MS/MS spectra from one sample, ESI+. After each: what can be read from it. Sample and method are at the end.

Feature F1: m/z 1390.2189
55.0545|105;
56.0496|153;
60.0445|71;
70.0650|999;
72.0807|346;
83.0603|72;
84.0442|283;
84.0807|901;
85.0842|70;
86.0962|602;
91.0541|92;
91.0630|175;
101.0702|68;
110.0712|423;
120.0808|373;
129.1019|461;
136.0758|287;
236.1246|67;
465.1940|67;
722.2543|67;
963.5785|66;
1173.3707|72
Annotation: Small ions: 136.0758 C8H10NO+, 129.1019 C6H13N2O+, 120.0808 C8H10N+, 110.0712 C5H8N3+, 101.0702 C4H9N2O+, 91.0541 C7H7+, 86.0962 C5H12N+, 84.0807 C5H10N+, 84.0442 C4H6NO+, 83.0603 C4H7N2+, 72.0807 C4H10N+, 70.0650 C4H8N+, 60.0445 C2H6NO+, 56.0496 C3H6N+, 55.0545 C4H7+. Formula: undetermined. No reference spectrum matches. tR 4.9 min.

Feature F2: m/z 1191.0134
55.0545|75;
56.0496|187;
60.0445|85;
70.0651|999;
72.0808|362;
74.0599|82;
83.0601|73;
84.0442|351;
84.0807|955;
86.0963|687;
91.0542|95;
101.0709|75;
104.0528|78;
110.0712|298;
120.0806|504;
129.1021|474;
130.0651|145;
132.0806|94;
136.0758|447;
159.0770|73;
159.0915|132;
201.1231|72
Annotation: Small ions: 159.0915 C10H11N2+, 136.0758 C8H10NO+, 132.0806 C9H10N+, 130.0651 C9H8N+, 129.1021 C6H13N2O+, 120.0806 C8H10N+, 110.0712 C5H8N3+, 101.0709 C4H9N2O+, 91.0542 C7H7+, 86.0963 C5H12N+, 84.0807 C5H10N+, 84.0442 C4H6NO+, 83.0601 C4H7N2+, 74.0599 C3H8NO+, 72.0808 C4H10N+, 70.0651 C4H8N+, 60.0445 C2H6NO+, 56.0496 C3H6N+, 55.0545 C4H7+. Formula: undetermined. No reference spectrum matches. tR 5.0 min.

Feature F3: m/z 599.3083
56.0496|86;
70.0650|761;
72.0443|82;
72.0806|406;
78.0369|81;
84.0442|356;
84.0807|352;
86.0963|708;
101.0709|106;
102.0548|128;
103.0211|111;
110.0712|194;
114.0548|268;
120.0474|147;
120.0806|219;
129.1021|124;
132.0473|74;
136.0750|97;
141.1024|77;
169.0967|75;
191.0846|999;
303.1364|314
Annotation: Small ions: 169.0967 C8H13N2O2+, 141.1024 C7H13N2O+, 129.1021 C6H13N2O+, 120.0806 C8H10N+, 114.0548 C5H8NO2+, 110.0712 C5H8N3+, 102.0548 C4H8NO2+, 101.0709 C4H9N2O+, 86.0963 C5H12N+, 84.0807 C5H10N+, 84.0442 C4H6NO+, 72.0806 C4H10N+, 72.0443 C3H6NO+, 70.0650 C4H8N+, 56.0496 C3H6N+. Formula: undetermined. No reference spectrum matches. tR 3.9 min.

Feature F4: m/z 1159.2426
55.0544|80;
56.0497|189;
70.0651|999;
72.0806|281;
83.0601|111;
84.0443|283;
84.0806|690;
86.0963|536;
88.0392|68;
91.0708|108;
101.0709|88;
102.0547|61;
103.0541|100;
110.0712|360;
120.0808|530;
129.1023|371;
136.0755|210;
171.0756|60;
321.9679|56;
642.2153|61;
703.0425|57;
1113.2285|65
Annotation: Small ions: 171.0756 C7H11N2O3+, 136.0755 C8H10NO+, 129.1023 C6H13N2O+, 120.0808 C8H10N+, 110.0712 C5H8N3+, 103.0541 C8H7+, 102.0547 C4H8NO2+, 101.0709 C4H9N2O+, 88.0392 C3H6NO2+, 86.0963 C5H12N+, 84.0806 C5H10N+, 84.0443 C4H6NO+, 83.0601 C4H7N2+, 72.0806 C4H10N+, 70.0651 C4H8N+, 56.0497 C3H6N+, 55.0544 C4H7+. Formula: undetermined. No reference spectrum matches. tR 4.9 min.

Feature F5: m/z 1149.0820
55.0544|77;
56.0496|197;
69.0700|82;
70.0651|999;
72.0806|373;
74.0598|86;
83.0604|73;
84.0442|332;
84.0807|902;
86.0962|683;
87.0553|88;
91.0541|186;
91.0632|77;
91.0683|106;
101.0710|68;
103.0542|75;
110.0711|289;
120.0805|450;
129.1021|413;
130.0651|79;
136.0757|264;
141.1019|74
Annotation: Small ions: 141.1019 C7H13N2O+, 136.0757 C8H10NO+, 130.0651 C9H8N+, 129.1021 C6H13N2O+, 120.0805 C8H10N+, 110.0711 C5H8N3+, 103.0542 C8H7+, 101.0710 C4H9N2O+, 91.0541 C7H7+, 87.0553 C3H7N2O+, 86.0962 C5H12N+, 84.0807 C5H10N+, 84.0442 C4H6NO+, 83.0604 C4H7N2+, 74.0598 C3H8NO+, 72.0806 C4H10N+, 70.0651 C4H8N+, 69.0700 C5H9+, 56.0496 C3H6N+, 55.0544 C4H7+. Formula: undetermined. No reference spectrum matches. tR 5.0 min.

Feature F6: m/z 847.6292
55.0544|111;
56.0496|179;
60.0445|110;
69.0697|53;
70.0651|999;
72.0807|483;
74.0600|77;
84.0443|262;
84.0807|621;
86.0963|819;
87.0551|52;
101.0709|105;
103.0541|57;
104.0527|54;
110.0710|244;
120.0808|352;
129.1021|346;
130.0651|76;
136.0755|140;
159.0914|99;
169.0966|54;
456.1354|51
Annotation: Small ions: 169.0966 C8H13N2O2+, 159.0914 C10H11N2+, 136.0755 C8H10NO+, 130.0651 C9H8N+, 129.1021 C6H13N2O+, 120.0808 C8H10N+, 110.0710 C5H8N3+, 103.0541 C8H7+, 101.0709 C4H9N2O+, 87.0551 C3H7N2O+, 86.0963 C5H12N+, 84.0807 C5H10N+, 84.0443 C4H6NO+, 74.0600 C3H8NO+, 72.0807 C4H10N+, 70.0651 C4H8N+, 69.0697 C5H9+, 60.0445 C2H6NO+, 56.0496 C3H6N+, 55.0544 C4H7+. Formula: undetermined. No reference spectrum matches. tR 5.0 min.

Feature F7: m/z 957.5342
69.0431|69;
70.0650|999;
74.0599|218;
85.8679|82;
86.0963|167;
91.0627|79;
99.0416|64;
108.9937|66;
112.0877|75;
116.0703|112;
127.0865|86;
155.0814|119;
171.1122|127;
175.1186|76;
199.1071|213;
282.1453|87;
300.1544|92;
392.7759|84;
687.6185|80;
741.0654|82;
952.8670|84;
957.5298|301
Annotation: Best ion formula, uncertain: C44H74N10NaO12+. Another ion of the same compound would help confirm this. tR 3.7 min.
Peak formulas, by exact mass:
70.0650: C4H8N+
74.0599: C3H8NO+
86.0963: C5H12N+
116.0703: C5H10NO2+
127.0865: C6H11N2O+
155.0814: C7H11N2O2+
171.1122: C8H15N2O2+
175.1186: C6H15N4O2+
199.1071: C9H15N2O3+
957.5298: C44H74N10NaO12+ (precursor)

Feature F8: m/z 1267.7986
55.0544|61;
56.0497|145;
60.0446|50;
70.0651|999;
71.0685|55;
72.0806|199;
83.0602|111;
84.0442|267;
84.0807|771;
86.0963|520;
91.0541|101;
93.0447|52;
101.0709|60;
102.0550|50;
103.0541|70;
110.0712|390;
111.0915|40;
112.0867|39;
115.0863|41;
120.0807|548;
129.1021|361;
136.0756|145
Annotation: Small ions: 136.0756 C8H10NO+, 129.1021 C6H13N2O+, 120.0807 C8H10N+, 110.0712 C5H8N3+, 103.0541 C8H7+, 101.0709 C4H9N2O+, 93.0447 C5H5N2+, 91.0541 C7H7+, 86.0963 C5H12N+, 84.0807 C5H10N+, 84.0442 C4H6NO+, 83.0602 C4H7N2+, 72.0806 C4H10N+, 70.0651 C4H8N+, 60.0446 C2H6NO+, 56.0497 C3H6N+, 55.0544 C4H7+. Formula: undetermined. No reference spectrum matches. tR 4.9 min.

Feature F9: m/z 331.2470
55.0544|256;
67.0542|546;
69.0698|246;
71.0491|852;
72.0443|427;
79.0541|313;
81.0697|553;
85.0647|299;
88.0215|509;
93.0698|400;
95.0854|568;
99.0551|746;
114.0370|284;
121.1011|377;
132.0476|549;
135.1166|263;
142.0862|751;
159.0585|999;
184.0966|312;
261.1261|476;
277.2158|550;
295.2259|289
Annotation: C18H35O5+; most likely C18H34O5 as [M+H]+. No structure assigned. tR 4.8 min.
Peak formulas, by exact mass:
55.0544: C4H7+
67.0542: C5H7+
69.0698: C5H9+
71.0491: C4H7O+
79.0541: C6H7+
81.0697: C6H9+
85.0647: C5H9O+
93.0698: C7H9+
95.0854: C7H11+
121.1011: C9H13+
135.1166: C10H15+
277.2158: C18H29O2+
295.2259: C18H31O3+

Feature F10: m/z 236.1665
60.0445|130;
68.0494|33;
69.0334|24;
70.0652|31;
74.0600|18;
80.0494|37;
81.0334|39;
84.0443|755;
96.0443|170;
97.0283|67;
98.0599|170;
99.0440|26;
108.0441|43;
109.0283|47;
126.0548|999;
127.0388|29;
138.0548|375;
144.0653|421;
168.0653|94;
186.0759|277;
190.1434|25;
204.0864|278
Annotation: Small ions: 60.0445 C2H6NO+. Formula: undetermined. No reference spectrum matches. tR 1.0 min.

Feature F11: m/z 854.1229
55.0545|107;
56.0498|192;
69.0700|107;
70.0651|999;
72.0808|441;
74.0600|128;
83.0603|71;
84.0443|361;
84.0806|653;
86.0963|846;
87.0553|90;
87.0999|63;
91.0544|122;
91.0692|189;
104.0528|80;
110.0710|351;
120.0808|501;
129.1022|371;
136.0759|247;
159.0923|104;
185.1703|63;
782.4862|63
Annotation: Small ions: 136.0759 C8H10NO+, 129.1022 C6H13N2O+, 120.0808 C8H10N+, 110.0710 C5H8N3+, 91.0544 C7H7+, 87.0553 C3H7N2O+, 86.0963 C5H12N+, 84.0806 C5H10N+, 84.0443 C4H6NO+, 83.0603 C4H7N2+, 74.0600 C3H8NO+, 72.0808 C4H10N+, 70.0651 C4H8N+, 69.0700 C5H9+, 56.0498 C3H6N+, 55.0545 C4H7+. Formula: undetermined. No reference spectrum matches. tR 5.0 min.

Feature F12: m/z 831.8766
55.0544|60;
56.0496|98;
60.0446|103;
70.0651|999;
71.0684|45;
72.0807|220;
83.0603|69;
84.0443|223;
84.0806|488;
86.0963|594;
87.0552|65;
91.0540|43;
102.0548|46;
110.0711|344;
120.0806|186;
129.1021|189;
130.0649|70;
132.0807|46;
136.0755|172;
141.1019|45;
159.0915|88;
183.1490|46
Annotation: Small ions: 159.0915 C10H11N2+, 136.0755 C8H10NO+, 130.0649 C9H8N+, 129.1021 C6H13N2O+, 120.0806 C8H10N+, 110.0711 C5H8N3+, 87.0552 C3H7N2O+, 86.0963 C5H12N+, 84.0806 C5H10N+, 84.0443 C4H6NO+, 83.0603 C4H7N2+, 72.0807 C4H10N+, 70.0651 C4H8N+, 60.0446 C2H6NO+, 56.0496 C3H6N+, 55.0544 C4H7+. Formula: undetermined. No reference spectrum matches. tR 4.9 min.

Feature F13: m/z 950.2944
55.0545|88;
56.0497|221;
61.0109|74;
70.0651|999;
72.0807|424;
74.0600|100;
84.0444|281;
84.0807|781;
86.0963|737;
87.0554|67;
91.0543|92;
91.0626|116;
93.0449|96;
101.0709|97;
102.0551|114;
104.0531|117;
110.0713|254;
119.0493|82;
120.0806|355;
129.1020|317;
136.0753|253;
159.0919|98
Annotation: Small ions: 159.0919 C10H11N2+, 136.0753 C8H10NO+, 129.1020 C6H13N2O+, 120.0806 C8H10N+, 110.0713 C5H8N3+, 102.0551 C4H8NO2+, 101.0709 C4H9N2O+, 93.0449 C5H5N2+, 91.0543 C7H7+, 87.0554 C3H7N2O+, 86.0963 C5H12N+, 84.0807 C5H10N+, 84.0444 C4H6NO+, 74.0600 C3H8NO+, 72.0807 C4H10N+, 70.0651 C4H8N+, 56.0497 C3H6N+, 55.0545 C4H7+. Formula: undetermined. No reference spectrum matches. tR 5.0 min.

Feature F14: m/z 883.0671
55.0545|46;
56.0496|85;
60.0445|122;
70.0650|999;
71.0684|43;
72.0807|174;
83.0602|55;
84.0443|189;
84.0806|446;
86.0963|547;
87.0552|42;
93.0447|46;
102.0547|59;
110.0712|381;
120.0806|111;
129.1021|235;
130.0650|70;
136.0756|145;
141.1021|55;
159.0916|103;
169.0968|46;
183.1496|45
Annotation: Small ions: 159.0916 C10H11N2+, 141.1021 C7H13N2O+, 136.0756 C8H10NO+, 130.0650 C9H8N+, 129.1021 C6H13N2O+, 120.0806 C8H10N+, 110.0712 C5H8N3+, 102.0547 C4H8NO2+, 86.0963 C5H12N+, 84.0806 C5H10N+, 84.0443 C4H6NO+, 83.0602 C4H7N2+, 72.0807 C4H10N+, 70.0650 C4H8N+, 60.0445 C2H6NO+, 56.0496 C3H6N+. Formula: undetermined. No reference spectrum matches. tR 4.9 min.

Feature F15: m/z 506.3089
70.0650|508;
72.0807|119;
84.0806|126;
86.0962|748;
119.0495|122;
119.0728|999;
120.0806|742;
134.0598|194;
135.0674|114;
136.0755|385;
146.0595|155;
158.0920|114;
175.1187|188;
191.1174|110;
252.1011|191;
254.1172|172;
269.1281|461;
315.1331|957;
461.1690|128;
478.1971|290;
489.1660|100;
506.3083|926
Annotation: Small ions: 158.0920 C6H12N3O2+, 136.0755 C8H10NO+, 120.0806 C8H10N+, 86.0962 C5H12N+, 84.0806 C5H10N+, 72.0807 C4H10N+, 70.0650 C4H8N+. Formula: undetermined. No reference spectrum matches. tR 3.6 min.

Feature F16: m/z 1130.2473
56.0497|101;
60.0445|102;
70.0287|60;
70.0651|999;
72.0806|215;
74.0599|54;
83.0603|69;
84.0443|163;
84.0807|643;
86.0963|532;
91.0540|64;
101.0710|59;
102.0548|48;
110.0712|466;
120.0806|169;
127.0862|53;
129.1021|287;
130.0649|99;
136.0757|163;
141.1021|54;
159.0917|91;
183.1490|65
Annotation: Small ions: 159.0917 C10H11N2+, 141.1021 C7H13N2O+, 136.0757 C8H10NO+, 130.0649 C9H8N+, 129.1021 C6H13N2O+, 127.0862 C6H11N2O+, 120.0806 C8H10N+, 110.0712 C5H8N3+, 101.0710 C4H9N2O+, 91.0540 C7H7+, 86.0963 C5H12N+, 84.0807 C5H10N+, 84.0443 C4H6NO+, 83.0603 C4H7N2+, 74.0599 C3H8NO+, 72.0806 C4H10N+, 70.0651 C4H8N+, 70.0287 C3H4NO+, 60.0445 C2H6NO+, 56.0497 C3H6N+. Formula: undetermined. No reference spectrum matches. tR 4.9 min.

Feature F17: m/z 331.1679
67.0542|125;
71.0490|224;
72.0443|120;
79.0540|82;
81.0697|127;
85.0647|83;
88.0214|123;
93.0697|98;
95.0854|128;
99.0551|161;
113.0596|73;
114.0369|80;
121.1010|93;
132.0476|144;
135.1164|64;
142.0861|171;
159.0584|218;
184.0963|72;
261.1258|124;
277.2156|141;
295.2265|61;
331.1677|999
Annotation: Small ions: 142.0861 C7H12NO2+, 135.1164 C10H15+, 121.1010 C9H13+, 113.0596 C6H9O2+, 99.0551 C4H7N2O+, 95.0854 C7H11+, 93.0697 C7H9+, 85.0647 C5H9O+, 81.0697 C6H9+, 79.0540 C6H7+, 72.0443 C3H6NO+, 71.0490 C4H7O+, 67.0542 C5H7+. Candidate ion formulas, none certain: C15H27N2O4S+, score 0.49. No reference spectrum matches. tR 4.8 min.

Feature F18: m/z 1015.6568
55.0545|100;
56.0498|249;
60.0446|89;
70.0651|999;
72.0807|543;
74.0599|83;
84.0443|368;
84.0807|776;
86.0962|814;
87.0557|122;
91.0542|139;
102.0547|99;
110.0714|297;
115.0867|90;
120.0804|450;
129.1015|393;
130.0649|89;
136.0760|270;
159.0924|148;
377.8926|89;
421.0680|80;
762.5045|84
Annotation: Small ions: 136.0760 C8H10NO+, 130.0649 C9H8N+, 120.0804 C8H10N+, 115.0867 C5H11N2O+, 110.0714 C5H8N3+, 102.0547 C4H8NO2+, 91.0542 C7H7+, 87.0557 C3H7N2O+, 86.0962 C5H12N+, 84.0807 C5H10N+, 84.0443 C4H6NO+, 74.0599 C3H8NO+, 72.0807 C4H10N+, 70.0651 C4H8N+, 60.0446 C2H6NO+, 56.0498 C3H6N+, 55.0545 C4H7+. Formula: undetermined. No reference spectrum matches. tR 5.0 min.

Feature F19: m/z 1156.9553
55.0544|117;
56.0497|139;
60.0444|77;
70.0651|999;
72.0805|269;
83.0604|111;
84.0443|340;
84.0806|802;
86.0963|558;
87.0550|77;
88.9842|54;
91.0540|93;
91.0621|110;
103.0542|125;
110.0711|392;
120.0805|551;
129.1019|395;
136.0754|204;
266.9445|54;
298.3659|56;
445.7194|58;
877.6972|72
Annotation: Small ions: 136.0754 C8H10NO+, 129.1019 C6H13N2O+, 120.0805 C8H10N+, 110.0711 C5H8N3+, 103.0542 C8H7+, 91.0540 C7H7+, 87.0550 C3H7N2O+, 86.0963 C5H12N+, 84.0806 C5H10N+, 84.0443 C4H6NO+, 83.0604 C4H7N2+, 72.0805 C4H10N+, 70.0651 C4H8N+, 60.0444 C2H6NO+, 56.0497 C3H6N+, 55.0544 C4H7+. Formula: undetermined. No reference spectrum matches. tR 4.9 min.

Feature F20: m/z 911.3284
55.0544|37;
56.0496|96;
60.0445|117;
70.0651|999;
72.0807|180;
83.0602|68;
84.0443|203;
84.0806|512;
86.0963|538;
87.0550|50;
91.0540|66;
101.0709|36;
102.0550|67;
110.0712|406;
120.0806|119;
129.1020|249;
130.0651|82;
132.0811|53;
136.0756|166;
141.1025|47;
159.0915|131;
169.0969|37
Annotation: Small ions: 159.0915 C10H11N2+, 136.0756 C8H10NO+, 132.0811 C9H10N+, 130.0651 C9H8N+, 129.1020 C6H13N2O+, 120.0806 C8H10N+, 110.0712 C5H8N3+, 102.0550 C4H8NO2+, 91.0540 C7H7+, 87.0550 C3H7N2O+, 86.0963 C5H12N+, 84.0806 C5H10N+, 84.0443 C4H6NO+, 83.0602 C4H7N2+, 72.0807 C4H10N+, 70.0651 C4H8N+, 60.0445 C2H6NO+, 56.0496 C3H6N+. Formula: undetermined. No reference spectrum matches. tR 4.9 min.

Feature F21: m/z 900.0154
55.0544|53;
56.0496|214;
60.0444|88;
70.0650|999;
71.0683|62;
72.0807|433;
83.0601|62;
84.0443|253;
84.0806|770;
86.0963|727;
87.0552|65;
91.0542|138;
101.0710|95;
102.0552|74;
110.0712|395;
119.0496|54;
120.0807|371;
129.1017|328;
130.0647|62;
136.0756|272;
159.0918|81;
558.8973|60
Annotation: Small ions: 159.0918 C10H11N2+, 136.0756 C8H10NO+, 130.0647 C9H8N+, 129.1017 C6H13N2O+, 120.0807 C8H10N+, 110.0712 C5H8N3+, 102.0552 C4H8NO2+, 101.0710 C4H9N2O+, 91.0542 C7H7+, 87.0552 C3H7N2O+, 86.0963 C5H12N+, 84.0806 C5H10N+, 84.0443 C4H6NO+, 83.0601 C4H7N2+, 72.0807 C4H10N+, 70.0650 C4H8N+, 60.0444 C2H6NO+, 56.0496 C3H6N+, 55.0544 C4H7+. Formula: undetermined. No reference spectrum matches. tR 5.0 min.

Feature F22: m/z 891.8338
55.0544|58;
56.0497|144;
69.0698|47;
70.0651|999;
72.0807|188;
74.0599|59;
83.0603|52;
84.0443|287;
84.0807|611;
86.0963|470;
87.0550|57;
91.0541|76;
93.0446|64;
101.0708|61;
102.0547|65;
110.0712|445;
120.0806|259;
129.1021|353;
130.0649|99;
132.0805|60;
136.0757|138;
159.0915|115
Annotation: Small ions: 159.0915 C10H11N2+, 136.0757 C8H10NO+, 132.0805 C9H10N+, 130.0649 C9H8N+, 129.1021 C6H13N2O+, 120.0806 C8H10N+, 110.0712 C5H8N3+, 102.0547 C4H8NO2+, 101.0708 C4H9N2O+, 93.0446 C5H5N2+, 91.0541 C7H7+, 87.0550 C3H7N2O+, 86.0963 C5H12N+, 84.0807 C5H10N+, 84.0443 C4H6NO+, 83.0603 C4H7N2+, 74.0599 C3H8NO+, 72.0807 C4H10N+, 70.0651 C4H8N+, 56.0497 C3H6N+, 55.0544 C4H7+. Formula: undetermined. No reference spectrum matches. tR 4.9 min.

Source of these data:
Organism: Mus musculus
MS platform: Q Exactive
This injection: extract: 70% methanol; material: cecum
Dataset: BAAT knockout mouse metabolome
Keywords: Mouse, bile acid, BAAT
Accession: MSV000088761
